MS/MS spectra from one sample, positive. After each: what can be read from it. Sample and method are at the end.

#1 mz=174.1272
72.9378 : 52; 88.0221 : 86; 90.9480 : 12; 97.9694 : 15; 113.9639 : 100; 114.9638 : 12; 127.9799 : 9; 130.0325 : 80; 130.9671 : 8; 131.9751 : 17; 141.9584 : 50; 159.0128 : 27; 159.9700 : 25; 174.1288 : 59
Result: Best ion formula, uncertain: C12H16N+. Possibly formed in the source. Much of the strong signal is not assigned to this ion. The spectrum may be mixed. Eluted at 19.2 min. CE 30.

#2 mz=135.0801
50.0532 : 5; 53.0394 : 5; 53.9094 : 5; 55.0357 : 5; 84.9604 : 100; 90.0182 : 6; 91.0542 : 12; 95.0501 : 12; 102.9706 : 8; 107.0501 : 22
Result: Ion formula C9H11O+; adduct and structure open. Much of the strong signal is not assigned to this ion. Eluted at 19.4 min. CE 30.

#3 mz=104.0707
53.0394 : 16; 56.9431 : 18; 58.0661 : 77 = C3H8N+ (CH2O2 lost); 60.0817 : 100 = C3H10N+ (CO2 lost); 72.0451 : 26 = C3H6NO+ (CH4O lost); 72.9380 : 98; 84.9604 : 34; 86.0605 : 28 = C4H8NO+ (H2O lost); 87.0450 : 24 = C4H7O2+ (NH3 lost); 90.9480 : 41
Result: Likely formula C4H9NO2 ([M+H]+, ion C4H10NO2+). Confidence 0.74. Eluted at 24.1 min. CE 30.

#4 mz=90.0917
55.0551 : 3; 58.0298 : 2; 59.0308 : 4; 60.0455 : 4; 70.0661 : 6; 71.0692 : 13; 72.0817 : 100 = C4H10N+ (H2O lost); 72.9378 : 4; 74.9949 : 3; 90.0920 : 60 = C4H12NO+ precursor
Result: Likely formula C4H11NO ([M+H]+, ion C4H12NO+). Confidence 0.80. Eluted at 20.1 min. CE 30.
Ranked candidates for C4H11NO [M+H]+: Dimethylethanolamine, CN(C)CCO, p=34%; 2-(ethylamino)ethanol, CCNCCO, p=4%; not listed, p=62%

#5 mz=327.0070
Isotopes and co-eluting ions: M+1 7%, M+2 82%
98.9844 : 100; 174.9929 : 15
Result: [M+H]+ of C9H18Cl3O4P; a weak lead is Tris(1-chloro-2-propyl)phosphate, CC(CCl)OP(=O)(OC(C)CCl)OC(C)CCl or something close to it. Confidence 0.54. Eluted at 19.3 min. CE 30.
Ranked candidates for C9H18Cl3O4P [M+H]+: Tris(1-chloro-2-propyl)phosphate, CC(CCl)OP(=O)(OC(C)CCl)OC(C)CCl, p=40%; not listed, p=60%

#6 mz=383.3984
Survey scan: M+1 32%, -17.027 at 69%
57.0708 : 80 = C4H9+; 69.0706 : 63 = C5H9+; 71.0862 : 52 = C5H11+; 81.0706 : 44 = C6H9+; 83.0861 : 82 = C6H11+; 85.1017 : 48 = C6H13+; 95.0861 : 100 = C7H11+; 97.1016 : 68 = C7H13+; 109.1012 : 82 = C8H13+; 111.0110 : 49; 111.1175 : 52 = C8H15+; 123.1178 : 63 = C9H15+; 137.1328 : 37 = C10H17+; 327.0752 : 78
Result: Best ion formula, uncertain: C24H51N2O+. Another ion of the same compound would help confirm this. Confidence 0.86. Eluted at 18.1 min. CE 30.

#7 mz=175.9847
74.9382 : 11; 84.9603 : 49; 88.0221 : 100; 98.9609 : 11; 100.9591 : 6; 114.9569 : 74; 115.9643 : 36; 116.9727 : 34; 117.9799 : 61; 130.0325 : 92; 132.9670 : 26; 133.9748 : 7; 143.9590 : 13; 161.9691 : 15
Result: Reads as inorganic or metal-containing ion. A better scan would help confirm this. Confidence 0.78. Eluted at 18.4 min. CE 30.

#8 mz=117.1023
56.0502 : 7 = C3H6N+ (C2H7NO lost); 58.0663 : 5 = C3H8N+ (C2H5NO lost); 66.0754 : 4; 70.0663 : 45 = C4H8N+ (CH5NO lost); 71.0498 : 7 = C4H7O+ (CH6N2 lost); 72.0452 : 100 = C3H6NO+ (C2H7N lost); 84.0453 : 13; 84.9605 : 52; 88.0763 : 37 = C4H10NO+ (CH3N lost); 104.1289 : 5; 105.0112 : 5
Result: Likely formula C5H12N2O ([M+H]+, ion C5H13N2O+). Confidence 0.90. The spectrum may be mixed. Eluted at 29.3 min. CE 30.
Ranked candidates for C5H12N2O [M+H]+: Tetramethylurea, CN(C)C(=O)N(C)C, p=56%; not listed, p=44%

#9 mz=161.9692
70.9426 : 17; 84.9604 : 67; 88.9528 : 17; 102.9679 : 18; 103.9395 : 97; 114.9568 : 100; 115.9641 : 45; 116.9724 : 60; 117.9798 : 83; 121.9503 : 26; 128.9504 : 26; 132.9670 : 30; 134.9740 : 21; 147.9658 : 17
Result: Reads as inorganic or metal-containing ion. Confidence 0.80. Eluted at 22.2 min. CE 30.

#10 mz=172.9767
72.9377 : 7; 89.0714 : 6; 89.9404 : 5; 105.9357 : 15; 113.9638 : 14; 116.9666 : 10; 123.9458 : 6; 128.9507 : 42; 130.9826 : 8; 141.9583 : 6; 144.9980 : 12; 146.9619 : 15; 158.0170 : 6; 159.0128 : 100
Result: Reads as inorganic or metal-containing ion. Confidence 0.80. Eluted at 21.5 min. CE 30.

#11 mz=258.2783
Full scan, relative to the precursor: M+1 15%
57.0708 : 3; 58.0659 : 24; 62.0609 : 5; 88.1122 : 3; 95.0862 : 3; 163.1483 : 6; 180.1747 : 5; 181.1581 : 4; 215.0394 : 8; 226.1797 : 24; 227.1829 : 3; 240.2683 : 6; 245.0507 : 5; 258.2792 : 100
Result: Ion formula C16H36NO+; adduct and structure open. Eluted at 18.2 min. CE 30.

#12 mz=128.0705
55.0551 : 24 = C4H7+ (C2H3NO2 lost); 55.9353 : 21; 61.9160 : 17; 82.0663 : 58 = C5H8N+ (CH2O2 lost); 83.0861 : 36; 100.0759 : 25 = C5H10NO+ (CO lost); 113.9640 : 17; 128.0704 : 100 = C6H10NO2+ precursor
Result: Likely formula C6H9NO2 ([M+H]+, ion C6H10NO2+). Confidence 0.72. Eluted at 23.2 min. CE 30.
Ranked candidates for C6H9NO2 [M+H]+: 4-Methylene-proline, C=C1CNC(C(=O)O)C1, p=14%; 3-azabicyclo[3.1.0]hexane-2-carboxylic acid, O=C(O)C1NCC2CC21, p=5%; 2-hydroxy-5-methyl-2,3-dihydropyrrole-1-carbaldehyde, CC1=CCC(O)N1C=O, p=5%; not listed, p=76%

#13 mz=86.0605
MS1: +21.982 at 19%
57.0537 : 2; 58.0659 : 5 = C3H8N+ (CO lost); 68.0503 : 2 = C4H6N+ (H2O lost); 69.0341 : 6 = C4H5O+ (NH3 lost); 72.9508 : 2; 86.0605 : 100 = C4H8NO+ precursor
Result: Likely formula C4H7NO ([M+H]+, ion C4H8NO+). Confidence 0.83. Eluted at 21.1 min. CE 30.

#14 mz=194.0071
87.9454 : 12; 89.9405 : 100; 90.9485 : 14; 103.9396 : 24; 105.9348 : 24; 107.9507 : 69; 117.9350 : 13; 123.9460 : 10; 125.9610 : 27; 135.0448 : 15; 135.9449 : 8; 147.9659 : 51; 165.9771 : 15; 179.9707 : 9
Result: Reads as inorganic or metal-containing ion. Confidence 0.80. Eluted at 20.4 min. CE 30.

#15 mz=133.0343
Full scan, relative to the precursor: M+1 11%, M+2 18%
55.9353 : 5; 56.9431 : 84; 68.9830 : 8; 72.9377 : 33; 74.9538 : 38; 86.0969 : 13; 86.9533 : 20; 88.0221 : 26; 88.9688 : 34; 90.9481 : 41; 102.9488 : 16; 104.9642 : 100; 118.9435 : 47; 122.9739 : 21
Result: Reads as inorganic or metal-containing ion. Confidence 0.80. Eluted at 18.2 min. CE 30.

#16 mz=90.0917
55.0551 : 4 = C4H7+ (H2O + NH3 lost); 60.0451 : 4 = C2H6NO+ (C2H6 lost); 70.0661 : 7; 71.0696 : 12; 71.9304 : 3; 72.0816 : 100 = C4H10N+ (H2O lost); 72.9376 : 11; 73.0531 : 5; 74.9949 : 2; 90.0918 : 56 = C4H12NO+ precursor
Result: Likely formula C4H11NO ([M+H]+, ion C4H12NO+). Confidence 0.79. Eluted at 22.0 min. CE 30.
Ranked candidates for C4H11NO [M+H]+: Dimethylethanolamine, CN(C)CCO, p=34%; 2-(ethylamino)ethanol, CCNCCO, p=4%; not listed, p=62%

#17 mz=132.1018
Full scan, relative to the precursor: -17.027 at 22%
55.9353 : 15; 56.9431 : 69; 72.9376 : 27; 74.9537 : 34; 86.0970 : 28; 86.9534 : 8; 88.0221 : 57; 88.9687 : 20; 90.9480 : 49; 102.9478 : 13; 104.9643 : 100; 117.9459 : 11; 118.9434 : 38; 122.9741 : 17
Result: Ion formula C6H14NO2+; adduct and structure open. Much of the strong signal is not assigned to this ion. Eluted at 21.0 min. CE 30.

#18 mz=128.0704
55.0551 : 31 = C4H7+ (C2H3NO2 lost); 81.0339 : 22 = C5H5O+ (CH5NO lost); 82.0655 : 68 = C5H8N+ (CH2O2 lost); 83.0861 : 39; 100.0768 : 25 = C5H10NO+ (CO lost); 128.0704 : 100 = C6H10NO2+ precursor
Result: Likely formula C6H9NO2 ([M+H]+, ion C6H10NO2+). Confidence 0.89. Eluted at 26.0 min. CE 30.
Ranked candidates for C6H9NO2 [M+H]+: 2-Azabicyclo[2.1.1]hexane-1-carboxylic acid, O=C(O)C12CC(CN1)C2, p=30%; 4-Methylene-proline, C=C1CNC(C(=O)O)C1, p=9%; 2,3,4,5-tetrahydropyridine-2-carboxylic acid, O=C(O)C1CCCC=N1, p=8%; not listed, p=53%

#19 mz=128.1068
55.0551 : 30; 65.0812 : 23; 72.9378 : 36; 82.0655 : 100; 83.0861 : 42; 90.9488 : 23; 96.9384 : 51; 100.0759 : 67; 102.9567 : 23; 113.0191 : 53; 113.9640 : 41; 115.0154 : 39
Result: Ion formula C7H14NO+; adduct and structure open. The spectrum may be mixed. Eluted at 19.1 min. CE 30.

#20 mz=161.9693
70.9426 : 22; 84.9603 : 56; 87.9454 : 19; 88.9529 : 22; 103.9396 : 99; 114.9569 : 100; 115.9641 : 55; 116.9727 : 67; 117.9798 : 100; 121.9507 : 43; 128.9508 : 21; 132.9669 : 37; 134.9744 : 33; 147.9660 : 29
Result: Reads as inorganic or metal-containing ion. Confidence 0.80. Eluted at 23.6 min. CE 30.

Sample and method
Organism: Homo sapiens
Instrument: Agilent 6545 QTOF
Extract: 80% methanol
Strain: MDA-MB-231
Genotype: control (empty vector)
Material: breast cancer cells
This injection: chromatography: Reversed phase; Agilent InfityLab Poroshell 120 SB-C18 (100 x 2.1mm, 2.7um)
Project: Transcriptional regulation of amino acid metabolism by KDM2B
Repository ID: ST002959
